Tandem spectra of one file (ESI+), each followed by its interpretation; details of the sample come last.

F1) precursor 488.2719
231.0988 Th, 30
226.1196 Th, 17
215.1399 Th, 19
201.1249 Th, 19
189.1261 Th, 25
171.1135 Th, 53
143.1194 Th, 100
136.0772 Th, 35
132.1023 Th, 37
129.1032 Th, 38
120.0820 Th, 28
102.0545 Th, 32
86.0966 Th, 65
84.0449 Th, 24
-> C21H38N5O8+; most likely C21H37N5O8 as [M+H]+. No structure assigned. Elutes at 2.6 min.
Peaks: 231.0988: C9H15N2O5+; 226.1196: C10H16N3O3+; 215.1399: C10H19N2O3+; 201.1249: C9H17N2O3+; 171.1135: C8H15N2O2+; 143.1194: C7H15N2O+; 136.0772: C8H10NO+; 132.1023: C6H14NO2+; 129.1032: C6H13N2O+; 120.0820: C8H10N+; 102.0545: C4H8NO2+; 86.0966: C5H12N+; 84.0449: C4H6NO+

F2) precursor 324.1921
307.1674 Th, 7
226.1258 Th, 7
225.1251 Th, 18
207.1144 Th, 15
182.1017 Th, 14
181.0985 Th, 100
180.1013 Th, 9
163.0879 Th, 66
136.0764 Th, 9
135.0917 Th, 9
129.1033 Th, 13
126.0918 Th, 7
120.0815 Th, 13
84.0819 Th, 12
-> Best ion formula, uncertain: C14H27N3NaO4+. The call may need more than this one scan. Elutes at 2.8 min.
Peaks: 225.1251: C11H17N2O3+ (loss of C3H10NNaO); 207.1144: C11H15N2O2+; 163.0879: C9H11N2O+; 136.0764: C8H10NO+; 135.0917: C8H11N2+; 129.1033: C6H13N2O+; 126.0918: C7H12NO+; 120.0815: C8H10N+; 84.0819: C5H10N+

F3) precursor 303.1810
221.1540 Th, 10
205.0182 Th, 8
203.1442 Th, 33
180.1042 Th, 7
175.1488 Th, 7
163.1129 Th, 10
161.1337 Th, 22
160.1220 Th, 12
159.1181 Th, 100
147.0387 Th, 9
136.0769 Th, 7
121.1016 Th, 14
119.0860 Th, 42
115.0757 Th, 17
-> Best ion formula, uncertain: C15H27O6+. Elutes at 3.0 min.
Peaks: 221.1540: C14H21O2+ (loss of CH6O4); 203.1442: C14H19O+; 175.1488: C13H19+; 163.1129: C11H15O+; 161.1337: C12H17+; 159.1181: C12H15+; 121.1016: C9H13+; 119.0860: C9H11+; 115.0757: C6H11O2+

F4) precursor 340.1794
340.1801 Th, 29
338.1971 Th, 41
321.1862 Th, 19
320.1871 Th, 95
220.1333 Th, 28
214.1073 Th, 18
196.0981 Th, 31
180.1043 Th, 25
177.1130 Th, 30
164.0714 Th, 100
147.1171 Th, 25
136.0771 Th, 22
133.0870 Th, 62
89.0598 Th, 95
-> Reads as metal adduct ion. Elutes at 3.2 min.

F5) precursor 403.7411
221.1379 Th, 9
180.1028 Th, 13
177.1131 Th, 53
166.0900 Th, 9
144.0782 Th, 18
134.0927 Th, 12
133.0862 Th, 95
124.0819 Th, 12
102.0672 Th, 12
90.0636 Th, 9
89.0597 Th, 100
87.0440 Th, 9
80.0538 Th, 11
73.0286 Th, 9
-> Small ions: 89.0597 C4H9O2+, 87.0440 C4H7O2+, 73.0286 C3H5O2+. Elutes at 3.3 min.

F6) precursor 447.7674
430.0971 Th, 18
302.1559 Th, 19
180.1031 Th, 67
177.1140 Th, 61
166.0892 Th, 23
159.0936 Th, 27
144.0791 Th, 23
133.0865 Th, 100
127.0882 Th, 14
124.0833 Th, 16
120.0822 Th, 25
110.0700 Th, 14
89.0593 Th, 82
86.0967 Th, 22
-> Small ions: 127.0882 C6H11N2O+, 120.0822 C8H10N+, 89.0593 C4H9O2+, 86.0967 C5H12N+. Elutes at 3.4 min.

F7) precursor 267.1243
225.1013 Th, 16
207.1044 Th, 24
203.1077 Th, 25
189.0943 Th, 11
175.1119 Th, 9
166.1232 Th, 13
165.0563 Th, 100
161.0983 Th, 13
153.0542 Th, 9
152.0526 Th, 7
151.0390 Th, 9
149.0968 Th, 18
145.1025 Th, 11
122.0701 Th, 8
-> C14H19O5+; most likely C14H18O5 as [M+H]+. No structure assigned. Elutes at 3.5 min.
Possible structures for C14H18O5 [M+H]+ (probability): 6-(2,5-dimethoxyphenyl)-6-oxohexanoic acid, COc1ccc(OC)c(C(=O)CCCCC(=O)O)c1: 22%; something else: 78%
Peaks: 207.1044: C12H15O3+ (loss of C2H4O2); 203.1077: C13H15O2+ (loss of CH2O2 + H2O); 175.1119: C12H15O+ (loss of C2H4O4); 165.0563: C9H9O3+; 161.0983: C11H13O+; 153.0542: C8H9O3+; 151.0390: C8H7O3+; 149.0968: C10H13O+; 145.1025: C11H13+

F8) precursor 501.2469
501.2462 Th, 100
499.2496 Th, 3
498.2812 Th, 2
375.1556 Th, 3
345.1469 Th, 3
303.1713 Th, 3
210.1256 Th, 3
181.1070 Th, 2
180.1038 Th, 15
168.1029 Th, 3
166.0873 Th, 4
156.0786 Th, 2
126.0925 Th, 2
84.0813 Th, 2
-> Small ions: 84.0813 C5H10N+. Elutes at 3.7 min.

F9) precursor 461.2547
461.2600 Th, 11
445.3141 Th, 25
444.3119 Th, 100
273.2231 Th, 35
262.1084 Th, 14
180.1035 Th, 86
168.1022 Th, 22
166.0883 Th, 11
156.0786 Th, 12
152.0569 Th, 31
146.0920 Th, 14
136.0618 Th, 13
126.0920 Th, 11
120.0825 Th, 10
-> Small ions: 146.0920 C5H12N3O2+, 120.0825 C8H10N+. Elutes at 3.7 min.

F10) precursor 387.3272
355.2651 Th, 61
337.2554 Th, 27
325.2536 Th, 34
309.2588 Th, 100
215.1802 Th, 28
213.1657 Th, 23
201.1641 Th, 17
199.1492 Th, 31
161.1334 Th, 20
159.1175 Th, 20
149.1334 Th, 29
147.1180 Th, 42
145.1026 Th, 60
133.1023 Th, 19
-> Small ions: 161.1334 C12H17+, 159.1175 C12H15+, 149.1334 C11H17+, 147.1180 C11H15+, 145.1026 C11H13+, 133.1023 C10H13+. Elutes at 5.0 min.

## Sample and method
Organism or sample type: Homo sapiens
MS platform: maXis
Run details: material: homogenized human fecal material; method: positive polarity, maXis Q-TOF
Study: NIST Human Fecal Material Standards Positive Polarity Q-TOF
